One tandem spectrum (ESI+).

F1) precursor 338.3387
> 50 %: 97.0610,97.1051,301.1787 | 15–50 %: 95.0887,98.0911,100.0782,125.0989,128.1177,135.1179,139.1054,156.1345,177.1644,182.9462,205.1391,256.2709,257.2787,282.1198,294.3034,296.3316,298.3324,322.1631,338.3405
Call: Precursor loses C2H2O to 296.3316. Ion formula probably C22H44NO+. A better scan would help confirm this. Much of the strong signal is not assigned to this ion. Retention 8.6 min.

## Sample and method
Mass spectrometer: maXis
Study design: Spectral library of NIH Natural Product Library compounds, each acquired as a single pure compound at 10 µM in methanol by LC-MS/MS. There is no biological comparison; the runs serve as reference spectra.
Preparation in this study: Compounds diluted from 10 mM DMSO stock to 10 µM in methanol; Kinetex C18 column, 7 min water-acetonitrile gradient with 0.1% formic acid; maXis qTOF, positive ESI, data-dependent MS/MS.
Sample: method: Bruker maXis qTOF, positive ESI, C18 reversed phase LC-MS/MS; run type: standard; material: natural product library compound MLS000728602
Study: NIH Natural Products Library
Repository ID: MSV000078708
